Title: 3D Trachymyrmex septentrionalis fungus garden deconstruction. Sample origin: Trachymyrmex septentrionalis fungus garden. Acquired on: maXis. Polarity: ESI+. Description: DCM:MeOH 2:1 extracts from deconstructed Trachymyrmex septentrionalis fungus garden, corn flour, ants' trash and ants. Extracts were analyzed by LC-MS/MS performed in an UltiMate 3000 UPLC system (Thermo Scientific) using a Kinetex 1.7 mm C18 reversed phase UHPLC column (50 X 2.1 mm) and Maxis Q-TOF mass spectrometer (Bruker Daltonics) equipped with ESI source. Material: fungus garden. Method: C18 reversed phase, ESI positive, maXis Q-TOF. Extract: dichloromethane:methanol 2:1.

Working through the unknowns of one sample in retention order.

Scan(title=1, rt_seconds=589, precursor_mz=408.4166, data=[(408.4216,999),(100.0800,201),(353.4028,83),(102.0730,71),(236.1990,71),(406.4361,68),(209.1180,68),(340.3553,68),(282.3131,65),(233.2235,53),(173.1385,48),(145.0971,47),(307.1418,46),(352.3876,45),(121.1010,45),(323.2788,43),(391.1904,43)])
Ion formula probably C27H54NO+. A better scan would help confirm this.

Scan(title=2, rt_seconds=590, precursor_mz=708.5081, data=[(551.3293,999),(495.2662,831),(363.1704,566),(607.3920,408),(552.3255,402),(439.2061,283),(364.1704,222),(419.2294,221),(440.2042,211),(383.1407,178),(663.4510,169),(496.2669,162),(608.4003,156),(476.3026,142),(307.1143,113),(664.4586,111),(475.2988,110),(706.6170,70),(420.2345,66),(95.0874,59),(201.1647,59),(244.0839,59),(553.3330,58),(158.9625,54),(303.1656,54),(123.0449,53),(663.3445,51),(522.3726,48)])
Losses from the precursor: C2H7N to 663.4510. Small ions: 123.0449 C7H7O2+.

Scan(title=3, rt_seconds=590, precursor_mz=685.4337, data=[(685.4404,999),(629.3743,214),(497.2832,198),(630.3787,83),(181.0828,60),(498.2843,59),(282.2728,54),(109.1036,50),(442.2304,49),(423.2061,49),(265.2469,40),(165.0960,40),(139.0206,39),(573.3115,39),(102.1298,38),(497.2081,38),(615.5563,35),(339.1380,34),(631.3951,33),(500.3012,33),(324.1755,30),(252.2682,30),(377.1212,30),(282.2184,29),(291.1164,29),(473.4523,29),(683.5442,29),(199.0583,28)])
Ion formula probably C42H63NaO4P+. This ion alone may not settle the call.

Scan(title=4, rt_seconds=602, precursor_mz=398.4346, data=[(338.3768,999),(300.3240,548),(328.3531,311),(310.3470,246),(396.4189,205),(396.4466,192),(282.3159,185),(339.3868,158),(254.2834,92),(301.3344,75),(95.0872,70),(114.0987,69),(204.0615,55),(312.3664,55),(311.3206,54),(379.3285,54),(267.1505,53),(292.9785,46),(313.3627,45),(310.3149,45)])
Ion formula probably C26H56NO+. A better scan would help confirm this.

Scan(title=5, rt_seconds=603, precursor_mz=328.3570, data=[(282.3158,999,"C19H40N+ (C2H6O lost)"),(283.3173,242),(328.3574,105,"precursor"),(174.1843,71),(132.1402,50),(198.2222,43,"C13H28N+"),(326.3801,38),(226.2558,38),(240.2696,38),(100.1147,32),(142.1604,31),(212.2356,28),(128.1446,25),(170.1891,23),(156.1740,22),(184.2097,21),(269.3042,18),(284.3249,17),(216.2277,16),(268.3092,14),(116.1157,14),(254.2797,14),(197.0862,14),(297.3436,12),(143.1593,12),(114.1322,12),(222.9060,10),(171.2020,10)])
C21H46NO+; most likely C21H45NO as [M+H]+. No structure assigned. A better scan would help confirm this.

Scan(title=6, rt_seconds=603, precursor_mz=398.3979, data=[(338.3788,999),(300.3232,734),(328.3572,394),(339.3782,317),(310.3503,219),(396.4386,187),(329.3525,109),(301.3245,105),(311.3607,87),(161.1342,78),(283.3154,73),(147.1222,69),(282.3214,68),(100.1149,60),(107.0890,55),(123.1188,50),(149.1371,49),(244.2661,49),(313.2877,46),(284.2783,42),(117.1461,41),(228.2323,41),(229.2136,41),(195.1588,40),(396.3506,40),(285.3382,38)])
Composition C25H52NO2+; not identified further. A better scan would help confirm this.

Scan(title=7, rt_seconds=607, precursor_mz=412.4502, data=[(282.3154,999,"C19H40N+"),(300.3264,979,"C19H42NO+"),(284.3301,306),(410.4697,208),(301.3307,207),(412.4495,159,"precursor"),(283.3221,117),(310.3467,95,"C21H44N+"),(312.3654,82,"C21H46N+"),(285.3344,66),(268.2982,54),(198.2231,54,"C13H28N+"),(311.3517,49),(226.2507,41),(328.3542,39),(184.2013,36),(394.4527,30),(354.4032,28),(302.3284,27),(158.1916,24),(329.3544,24),(326.3427,23),(101.1170,22),(368.3898,22),(282.2381,22),(285.3073,22),(300.2842,22),(114.1311,22)])
Ion formula probably C27H58NO+. A better scan would help confirm this.

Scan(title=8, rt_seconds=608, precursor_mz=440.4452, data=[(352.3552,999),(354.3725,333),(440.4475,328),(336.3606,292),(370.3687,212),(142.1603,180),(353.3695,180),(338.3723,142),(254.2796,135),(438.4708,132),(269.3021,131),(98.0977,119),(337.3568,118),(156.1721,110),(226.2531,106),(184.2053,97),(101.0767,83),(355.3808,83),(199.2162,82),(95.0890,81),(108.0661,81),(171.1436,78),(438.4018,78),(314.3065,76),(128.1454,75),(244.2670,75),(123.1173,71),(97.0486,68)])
Ion formula probably C28H58NO2+. A better scan would help confirm this.

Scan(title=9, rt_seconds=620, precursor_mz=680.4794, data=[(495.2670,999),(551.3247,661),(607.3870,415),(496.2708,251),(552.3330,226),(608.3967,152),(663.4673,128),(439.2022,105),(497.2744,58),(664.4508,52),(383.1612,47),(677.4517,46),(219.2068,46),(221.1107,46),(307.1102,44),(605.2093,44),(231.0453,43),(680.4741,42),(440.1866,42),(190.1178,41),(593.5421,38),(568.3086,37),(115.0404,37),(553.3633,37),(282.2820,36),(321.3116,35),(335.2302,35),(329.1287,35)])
Ion formula probably C42H67NO4P+. A better scan would help confirm this.

Scan(title=10, rt_seconds=622, precursor_mz=424.4138, data=[(338.3776,999,"C23H48N+ (C4H6O2 lost)"),(382.4036,274,"C25H52NO+ (C2H2O lost)"),(339.3812,258),(424.4167,74,"precursor"),(364.3949,63,"C25H50N+ (C2H4O2 lost)"),(383.4112,51),(368.3831,45),(365.4024,35),(336.3578,25),(422.4757,23),(380.3908,22),(101.0589,21),(384.4117,16),(341.3921,13),(354.3743,13),(381.3922,11),(369.3963,10)])
Ion formula probably C27H54NO2+.

Scan(title=11, rt_seconds=622, precursor_mz=400.4141, data=[(282.3155,999,"C19H40N+"),(283.3187,277),(344.3525,193,"C21H46NO2+ (C4H8 lost)"),(284.3255,188),(300.3291,72,"C19H42NO+"),(268.2980,53),(198.2213,50,"C13H28N+"),(323.2751,44),(212.2363,43),(356.1523,43),(253.1810,43),(284.1186,42),(313.1078,40),(214.0838,39),(226.2726,39),(301.3313,39),(171.1229,38),(296.3323,38),(345.3167,36),(312.3644,36),(284.2723,34),(341.1913,34)])
Ion formula probably C25H54NO2+. A better scan would help confirm this.

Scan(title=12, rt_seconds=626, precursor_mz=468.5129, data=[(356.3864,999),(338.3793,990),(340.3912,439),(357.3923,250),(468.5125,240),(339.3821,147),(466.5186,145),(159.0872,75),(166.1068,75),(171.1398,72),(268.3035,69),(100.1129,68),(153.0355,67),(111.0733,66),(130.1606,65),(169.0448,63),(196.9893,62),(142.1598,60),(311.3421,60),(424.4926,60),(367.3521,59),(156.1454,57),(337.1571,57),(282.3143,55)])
Ion formula probably C31H66NO+. A better scan would help confirm this.

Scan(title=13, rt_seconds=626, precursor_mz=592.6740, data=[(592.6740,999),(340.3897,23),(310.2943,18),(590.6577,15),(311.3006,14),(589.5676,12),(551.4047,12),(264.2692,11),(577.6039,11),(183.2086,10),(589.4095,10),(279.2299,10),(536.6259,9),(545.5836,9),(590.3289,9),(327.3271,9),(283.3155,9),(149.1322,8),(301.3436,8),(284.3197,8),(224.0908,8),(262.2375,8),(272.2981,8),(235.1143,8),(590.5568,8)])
Composition C41H86N+; not identified further. A better scan would help confirm this.

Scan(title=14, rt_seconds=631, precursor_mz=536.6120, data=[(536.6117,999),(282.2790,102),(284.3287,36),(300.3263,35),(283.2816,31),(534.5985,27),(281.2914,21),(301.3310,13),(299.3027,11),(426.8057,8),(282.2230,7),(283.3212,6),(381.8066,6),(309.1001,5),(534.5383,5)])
Ion formula probably C37H78N+.

Scan(title=15, rt_seconds=635, precursor_mz=452.4817, data=[(452.4839,999,"precursor"),(300.3269,348,"C19H42NO+"),(200.2018,232,"C12H26NO+"),(282.3138,211),(434.4733,185,"C30H60N+ (H2O lost)"),(338.3774,121,"C23H48N+"),(301.3287,103),(284.3312,76,"C19H42N+"),(268.2941,53),(130.1227,47,"C7H16NO+"),(102.0900,47),(366.4213,47),(287.3206,45),(97.1027,43),(300.2895,43),(173.1505,42),(177.1636,42,"C13H21+"),(381.7950,41),(450.2719,41),(155.1491,40),(296.3270,40),(382.4029,40),(283.3130,39),(325.3722,39),(393.1934,39),(450.4727,38),(281.1260,37),(235.8177,36)])
Ion formula probably C30H62NO+.
Ranked candidates for C30H61NO [M+H]+: N-octadecyldodecanamide, CCCCCCCCCCCCCCCCCCNC(=O)CCCCCCCCCCC, p=38% | N-tetradecylhexadecanamide, CCCCCCCCCCCCCCCC(=O)NCCCCCCCCCCCCCC, p=4% | N-dodecyloctadecanamide, CCCCCCCCCCCCCCCCCC(=O)NCCCCCCCCCCCC, p=3% | something else, p=55%
